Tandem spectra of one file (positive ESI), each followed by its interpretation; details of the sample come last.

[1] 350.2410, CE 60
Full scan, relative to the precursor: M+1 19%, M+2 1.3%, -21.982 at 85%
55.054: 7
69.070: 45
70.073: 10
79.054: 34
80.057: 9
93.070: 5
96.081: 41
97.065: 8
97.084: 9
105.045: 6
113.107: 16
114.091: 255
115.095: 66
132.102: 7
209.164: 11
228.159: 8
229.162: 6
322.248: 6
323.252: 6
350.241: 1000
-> Likely formula C17H33N3O3 ([M+Na]+, ion C17H33N3NaO3+). This ion alone may not settle the call. Estimated probability 0.87. Elutes at 5.8 min.
Peaks: 350.241 C17H33N3NaO3+ (precursor) | 209.164 C12H21N2O+ (C5H12NNaO2 lost) | 114.091 C6H12NO+ | 113.107 C6H13N2+ | 96.081 C6H10N+ | 79.054 C6H7+ | 69.070 C5H9+

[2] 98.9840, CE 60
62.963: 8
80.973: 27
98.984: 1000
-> Likely inorganic or metal-containing ion. A better scan would help confirm this. Estimated probability 0.78. Elutes at 5.8 min.

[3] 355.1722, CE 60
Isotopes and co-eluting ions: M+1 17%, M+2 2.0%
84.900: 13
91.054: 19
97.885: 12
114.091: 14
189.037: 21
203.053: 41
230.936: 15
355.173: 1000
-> Best ion formula, uncertain: C16H28NaO7+. A better scan would help confirm this. Estimated probability 0.86. Elutes at 5.8 min.
Peaks: 355.173 C16H28NaO7+ (precursor) | 203.053 C6H12NaO6+ (C10H16O lost) | 189.037 C5H10NaO6+ (C11H18O lost) | 91.054 C7H7+
Ranked candidates for C16H28O7 [M+Na]+: CC1(C)C2CC(O)C1(C)CC2OC1OC(CO)C(O)C(O)C1O 10% | CC1(C)C2CC(OC3OC(CO)C(O)C(O)C3O)C1(C)CC2O 5% | p-Menth-8-ene-2,10-diol 2-glucoside, C=C(CO)C1CCC(C)C(OC2OC(CO)C(O)C(O)C2O)C1 3% | other 82%

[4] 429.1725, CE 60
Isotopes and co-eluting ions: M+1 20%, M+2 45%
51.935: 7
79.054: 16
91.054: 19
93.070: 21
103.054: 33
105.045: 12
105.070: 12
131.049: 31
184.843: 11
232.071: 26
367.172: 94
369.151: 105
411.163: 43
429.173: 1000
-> Best ion formula, uncertain: C18H30NaO10+. This ion alone may not settle the call. Estimated probability 0.83. Elutes at 5.8 min.
Peaks: 429.173 C18H30NaO10+ (precursor) | 411.163 C18H28NaO9+ (H2O lost) | 369.151 C16H26NaO8+ (C2H4O2 lost) | 367.172 C17H28NaO7+ (CH2O3 lost) | 131.049 C9H7O+ | 105.070 C8H9+ | 103.054 C8H7+ | 93.070 C7H9+ | 91.054 C7H7+ | 79.054 C6H7+

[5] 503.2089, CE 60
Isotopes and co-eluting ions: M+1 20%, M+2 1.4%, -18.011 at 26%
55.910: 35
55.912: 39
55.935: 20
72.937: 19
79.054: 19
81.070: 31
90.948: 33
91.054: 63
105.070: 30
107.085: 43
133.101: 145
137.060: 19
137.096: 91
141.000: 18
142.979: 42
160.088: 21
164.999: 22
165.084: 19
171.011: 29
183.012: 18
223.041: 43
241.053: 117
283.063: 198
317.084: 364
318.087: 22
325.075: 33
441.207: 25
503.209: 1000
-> Best ion formula, uncertain: C21H36NaO12+. This ion alone may not settle the call. Estimated probability 0.81. Elutes at 5.9 min.
Peaks: 503.209 C21H36NaO12+ (precursor) | 325.075 C9H18NaO11+ (C12H18O lost) | 317.084 C11H18NaO9+ (C10H18O3 lost) | 283.063 C7H16NaO10+ | 137.096 C9H13O+ | 137.060 C8H9O2+ | 133.101 C10H13+ | 107.085 C8H11+ | 105.070 C8H9+ | 91.054 C7H7+ | 81.070 C6H9+ | 79.054 C6H7+

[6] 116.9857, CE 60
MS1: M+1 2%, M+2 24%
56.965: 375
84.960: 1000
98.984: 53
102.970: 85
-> Likely inorganic or metal-containing ion. Estimated probability 0.80. Elutes at 5.9 min.

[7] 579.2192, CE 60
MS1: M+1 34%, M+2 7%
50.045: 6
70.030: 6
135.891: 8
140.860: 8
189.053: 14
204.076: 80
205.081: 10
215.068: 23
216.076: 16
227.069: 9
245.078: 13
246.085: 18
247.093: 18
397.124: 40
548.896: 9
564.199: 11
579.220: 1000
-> Best ion formula, uncertain: C30H36NaO10+. Estimated probability 0.65. Elutes at 5.9 min.
Peaks: 579.220 C30H36NaO10+ (precursor) | 246.085 C12H15NaO4+• | 245.078 C12H14NaO4+ | 227.069 C14H11O3+ | 216.076 C11H13NaO3+• | 215.068 C11H12NaO3+ | 204.076 C10H13NaO3+• | 189.053 C9H10NaO3+
Ranked candidates for C30H36O10 [M+Na]+: COC1=CC2(C=CC1=O)C(CO)C(c1ccc(O)c(OC)c1)OC2C(CO)Oc1ccc(CCCO)cc1OC 19% | other 81%

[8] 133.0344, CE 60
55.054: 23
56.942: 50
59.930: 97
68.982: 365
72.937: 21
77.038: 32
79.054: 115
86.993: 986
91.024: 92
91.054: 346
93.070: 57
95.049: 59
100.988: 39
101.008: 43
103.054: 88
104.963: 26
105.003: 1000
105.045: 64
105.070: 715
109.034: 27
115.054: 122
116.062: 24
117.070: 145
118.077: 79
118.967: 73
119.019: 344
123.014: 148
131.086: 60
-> Reads as magnesium adduct ion (MgC3H9O4+). Estimated probability 0.97. The spectrum may be mixed. Elutes at 5.9 min.

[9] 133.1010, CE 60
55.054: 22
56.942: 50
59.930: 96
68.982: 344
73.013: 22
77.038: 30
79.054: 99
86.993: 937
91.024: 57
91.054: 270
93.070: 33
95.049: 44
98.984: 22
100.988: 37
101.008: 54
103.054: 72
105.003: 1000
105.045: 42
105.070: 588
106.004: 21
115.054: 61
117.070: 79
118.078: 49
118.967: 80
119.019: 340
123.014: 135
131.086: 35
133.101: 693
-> Ion formula C10H13+; adduct and structure open. A better scan would help confirm this. Much of the strong signal is not assigned to this ion. The spectrum may be mixed. Elutes at 5.9 min.

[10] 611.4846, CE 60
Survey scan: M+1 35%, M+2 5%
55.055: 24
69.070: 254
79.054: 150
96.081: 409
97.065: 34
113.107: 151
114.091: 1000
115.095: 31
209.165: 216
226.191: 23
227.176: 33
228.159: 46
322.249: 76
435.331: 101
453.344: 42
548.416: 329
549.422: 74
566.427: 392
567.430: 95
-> Mass differences fit C2H7N to 566.427. By mass alone: 114.091 C6H12NO+, 113.107 C6H13N2+, 96.081 C6H10N+, 79.054 C6H7+, 69.070 C5H9+. Formula candidates: C32H63N6O5+ (score 0.33, explains 87%). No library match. Elutes at 5.9 min.

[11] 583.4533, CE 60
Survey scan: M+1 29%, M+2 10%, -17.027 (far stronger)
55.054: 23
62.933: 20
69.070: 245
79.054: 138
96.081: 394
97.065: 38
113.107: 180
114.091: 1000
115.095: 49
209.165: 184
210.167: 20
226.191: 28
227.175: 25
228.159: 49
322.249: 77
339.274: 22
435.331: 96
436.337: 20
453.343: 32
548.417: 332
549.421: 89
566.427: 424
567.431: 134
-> [M+NH4]+ of C30H55N5O5; best candidate, uncertain: O=C1CCCCCNC(=O)CCCCCNC(=O)CCCCCNC(=O)CCCCCNC(=O)CCCCCN1. Estimated probability 0.66. Elutes at 5.9 min.
Peaks: 566.427 C30H56N5O5+ (NH3 lost) | 548.417 C30H54N5O4+ (H2O + NH3 lost) | 435.331 C24H43N4O3+ (C6H16N2O2 lost) | 322.249 C18H32N3O2+ | 228.159 C12H22NO3+ | 209.165 C12H21N2O+ | 114.091 C6H12NO+ | 113.107 C6H13N2+ | 96.081 C6H10N+ | 79.054 C6H7+ | 69.070 C5H9+
Ranked candidates for C30H55N5O5 [M+NH4]+: O=C1CCCCCNC(=O)CCCCCNC(=O)CCCCCNC(=O)CCCCCNC(=O)CCCCCN1 66% | other 34%

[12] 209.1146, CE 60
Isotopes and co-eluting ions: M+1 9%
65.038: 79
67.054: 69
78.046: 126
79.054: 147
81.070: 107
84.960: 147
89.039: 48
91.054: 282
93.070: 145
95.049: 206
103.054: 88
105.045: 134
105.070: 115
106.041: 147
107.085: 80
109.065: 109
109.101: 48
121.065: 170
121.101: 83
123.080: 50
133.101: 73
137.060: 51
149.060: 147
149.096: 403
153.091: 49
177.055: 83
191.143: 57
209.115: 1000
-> Likely formula C10H18O3 ([M+Na]+, ion C10H18NaO3+). Estimated probability 0.71. Elutes at 5.9 min.
Peaks: 209.115 C10H18NaO3+ (precursor) | 153.091 C9H13O2+ (CH5NaO lost) | 149.096 C10H13O+ (H5NaO2 lost) | 133.101 C10H13+ (H5NaO3 lost) | 123.080 C8H11O+ (C2H7NaO2 lost) | 121.101 C9H13+ (CH5NaO3 lost) | 121.065 C8H9O+ (C2H9NaO2 lost) | 109.101 C8H13+ (C2H5NaO3 lost) | 109.065 C7H9O+ (C3H9NaO2 lost) | 107.085 C8H11+ (C2H7NaO3 lost) | 105.070 C8H9+ (C2H9NaO3 lost) | 103.054 C8H7+ (C2H11NaO3 lost) | 95.049 C6H7O+ (C4H11NaO2 lost) | 93.070 C7H9+ (C3H9NaO3 lost) | 91.054 C7H7+ (C3H11NaO3 lost) | 89.039 C7H5+ (C3H13NaO3 lost) | 81.070 C6H9+ (C4H9NaO3 lost) | 79.054 C6H7+ (C4H11NaO3 lost) | 78.046 C6H6+• | 67.054 C5H7+ (C5H11NaO3 lost) | 65.038 C5H5+ (C5H13NaO3 lost)

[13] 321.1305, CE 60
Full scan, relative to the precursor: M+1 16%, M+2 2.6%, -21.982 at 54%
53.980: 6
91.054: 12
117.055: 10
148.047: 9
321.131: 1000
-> Best ion formula, uncertain: C15H22NaO6+. A better scan would help confirm this. Estimated probability 0.81. Elutes at 5.9 min.
Peaks: 321.131 C15H22NaO6+ (precursor) | 117.055 C5H9O3+ | 91.054 C7H7+

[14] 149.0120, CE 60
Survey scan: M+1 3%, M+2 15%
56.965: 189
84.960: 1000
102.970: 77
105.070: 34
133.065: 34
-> Reads as calcium adduct ion (CaC3H9O4+). Estimated probability 0.96. Elutes at 6.0 min.

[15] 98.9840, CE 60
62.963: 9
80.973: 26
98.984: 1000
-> Likely inorganic or metal-containing ion. A better scan would help confirm this. Estimated probability 0.78. Elutes at 6.0 min.

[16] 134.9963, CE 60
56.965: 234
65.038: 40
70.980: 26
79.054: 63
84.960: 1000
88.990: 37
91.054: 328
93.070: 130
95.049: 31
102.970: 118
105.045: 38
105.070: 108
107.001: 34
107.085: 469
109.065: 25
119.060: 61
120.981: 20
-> Likely inorganic or metal-containing ion. Estimated probability 0.80. The spectrum may be mixed. Elutes at 6.0 min.

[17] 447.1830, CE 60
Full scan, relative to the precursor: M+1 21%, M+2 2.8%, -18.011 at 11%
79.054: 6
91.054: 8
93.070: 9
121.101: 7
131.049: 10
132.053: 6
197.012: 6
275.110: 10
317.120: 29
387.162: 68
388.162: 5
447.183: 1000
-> Likely formula C18H32O11 ([M+Na]+, ion C18H32NaO11+). Estimated probability 0.89. Elutes at 6.0 min.
Peaks: 447.183 C18H32NaO11+ (precursor) | 387.162 C16H28NaO9+ (C2H4O2 lost) | 317.120 C12H22NaO8+ (C6H10O3 lost) | 275.110 C10H20NaO7+ (C8H12O4 lost) | 131.049 C9H7O+ | 121.101 C9H13+ | 93.070 C7H9+ | 91.054 C7H7+ | 79.054 C6H7+

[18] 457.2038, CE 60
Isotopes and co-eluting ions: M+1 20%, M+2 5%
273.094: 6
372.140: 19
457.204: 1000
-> Best ion formula, uncertain: C20H34NaO10+. This ion alone may not settle the call. Estimated probability 0.80. Elutes at 6.0 min.
Peaks: 457.204 C20H34NaO10+ (precursor) | 273.094 C10H18NaO7+ (C10H16O3 lost)

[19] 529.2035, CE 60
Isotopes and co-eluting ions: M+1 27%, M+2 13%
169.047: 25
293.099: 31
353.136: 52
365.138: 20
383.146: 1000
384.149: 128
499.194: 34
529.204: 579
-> [M+Na]+ of C26H34O10; probably Icariside E4, COc1cc(C2Oc3c(OC)cc(CCCO)cc3C2CO)ccc1OC1OC(C)C(O)C(O)C1O or a near isomer. Estimated probability 0.73. Elutes at 6.0 min.
Peaks: 529.204 C26H34NaO10+ (precursor) | 383.146 C20H24NaO6+ (C6H10O4 lost) | 353.136 C19H22NaO5+ (C7H12O5 lost)
Ranked candidates for C26H34O10 [M+Na]+: Icariside E4, COc1cc(C2Oc3c(OC)cc(CCCO)cc3C2CO)ccc1OC1OC(C)C(O)C(O)C1O 73% | other 27%

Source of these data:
Organism: Quercus ilex
Mass spectrometer: Thermo Q Exactive Orbitrap
Time: day 12
Method: positive mode
Material: leaf
Treatment: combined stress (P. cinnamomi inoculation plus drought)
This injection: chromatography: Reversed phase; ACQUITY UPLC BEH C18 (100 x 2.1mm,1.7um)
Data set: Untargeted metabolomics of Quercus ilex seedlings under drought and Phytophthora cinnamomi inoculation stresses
